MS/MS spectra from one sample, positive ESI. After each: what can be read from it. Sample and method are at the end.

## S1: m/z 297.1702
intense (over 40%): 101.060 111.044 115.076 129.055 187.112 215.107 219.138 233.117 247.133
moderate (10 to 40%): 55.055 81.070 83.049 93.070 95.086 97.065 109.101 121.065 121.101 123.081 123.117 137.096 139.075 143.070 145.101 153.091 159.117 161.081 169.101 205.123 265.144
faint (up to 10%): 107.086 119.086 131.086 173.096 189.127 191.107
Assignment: Mass differences fit CH4O to 265.144. Ion C16H25O5+, likely [M+H]+ of C16H24O5; structure open. tR 8.3 min.

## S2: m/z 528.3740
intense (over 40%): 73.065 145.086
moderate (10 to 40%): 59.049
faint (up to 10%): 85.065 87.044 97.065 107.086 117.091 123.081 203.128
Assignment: Ion C25H54NO10+, likely [M+NH4]+ of C25H50O10; structure open. tR 8.4 min.

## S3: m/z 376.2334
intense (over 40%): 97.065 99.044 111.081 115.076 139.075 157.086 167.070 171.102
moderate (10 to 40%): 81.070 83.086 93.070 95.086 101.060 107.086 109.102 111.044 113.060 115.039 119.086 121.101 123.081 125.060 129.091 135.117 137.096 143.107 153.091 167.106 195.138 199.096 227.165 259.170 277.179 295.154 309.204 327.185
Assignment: Peaks explained: 167.070 C9H11O3+, 157.086 C8H13O3+, 139.075 C8H11O2+. Ion C18H34NO7+, likely [M+NH4]+ of C18H30O7; structure open. tR 8.4 min.

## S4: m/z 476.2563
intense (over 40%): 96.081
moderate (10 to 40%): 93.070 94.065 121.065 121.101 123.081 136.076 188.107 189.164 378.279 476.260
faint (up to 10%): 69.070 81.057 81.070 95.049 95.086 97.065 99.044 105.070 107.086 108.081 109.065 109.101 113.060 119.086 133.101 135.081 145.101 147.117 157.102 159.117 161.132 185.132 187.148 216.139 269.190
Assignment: Mass differences fit H3PO4 to 378.279. By mass alone: 121.101 C9H13+, 121.065 C8H9O+, 107.086 C8H11+, 97.065 C6H9O+, 96.081 C6H10N+, 95.086 C7H11+, 94.065 C6H8N+, 93.070 C7H9+. Candidate ion formulas, none certain: C26H39NO5P+ (100% of fragment height). tR 8.5 min.

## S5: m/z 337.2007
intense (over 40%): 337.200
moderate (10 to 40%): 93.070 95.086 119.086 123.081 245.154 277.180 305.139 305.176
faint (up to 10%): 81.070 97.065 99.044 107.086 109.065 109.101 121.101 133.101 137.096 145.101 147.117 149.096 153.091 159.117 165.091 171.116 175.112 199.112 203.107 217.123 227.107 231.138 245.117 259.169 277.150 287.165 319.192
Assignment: Mass differences fit C2H4O2 to 277.180. Tentative composition C19H29O5+. tR 8.5 min.

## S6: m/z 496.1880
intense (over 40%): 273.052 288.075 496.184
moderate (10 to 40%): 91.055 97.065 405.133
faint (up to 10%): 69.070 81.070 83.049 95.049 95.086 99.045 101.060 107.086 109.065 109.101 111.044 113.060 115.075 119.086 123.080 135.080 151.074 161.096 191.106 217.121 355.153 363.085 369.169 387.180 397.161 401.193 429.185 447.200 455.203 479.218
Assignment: By mass alone: 119.086 C9H11+, 109.101 C8H13+, 109.065 C7H9O+, 107.086 C8H11+, 99.045 C5H7O2+, 97.065 C6H9O+, 95.086 C7H11+, 91.055 C7H7+. Candidate ion formulas, none certain: C27H31NO6P+ (92% of fragment height). tR 8.5 min.

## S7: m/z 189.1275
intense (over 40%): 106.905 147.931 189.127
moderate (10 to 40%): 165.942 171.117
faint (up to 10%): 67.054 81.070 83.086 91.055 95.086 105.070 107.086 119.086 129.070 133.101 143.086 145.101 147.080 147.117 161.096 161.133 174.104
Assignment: Mass differences fit H2O to 171.117. Fragments: 171.117 C13H15+, 161.133 C12H17+, 161.096 C11H13O+, 147.117 C11H15+, 133.101 C10H13+, 119.086 C9H11+. Tentative composition C13H17O+. Much of the strong signal is not assigned to this ion. tR 8.5 min.

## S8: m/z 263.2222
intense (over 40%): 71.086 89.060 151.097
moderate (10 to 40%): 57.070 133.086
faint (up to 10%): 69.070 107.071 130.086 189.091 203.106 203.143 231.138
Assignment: [M+H]+ of C14H30O4; best candidate, uncertain: 2-[2-(2-octoxyethoxy)ethoxy]ethanol, CCCCCCCCOCCOCCOCCO. Class: Organooxygen compounds. tR 8.5 min.
Chance of each structure for C14H30O4 [M+H]+: 2-[2-(2-octoxyethoxy)ethoxy]ethanol, CCCCCCCCOCCOCCOCCO (70%); 2-[2-[2-(2-ethylhexoxy)ethoxy]ethoxy]ethanol, CCCCC(CC)COCCOCCOCCO (4%); not listed (26%)

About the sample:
Listed for the study as a whole: environmental samples, Synechococcus
Mass spectrometer: Q Exactive
Method: positive mode, Q Exactive, MS2 DDA
Material: marine DOM extract only
Study: DOM LCMS Interlab Ring Trial - Lab 2
Tags: Interlab DOM LCMS ring trial
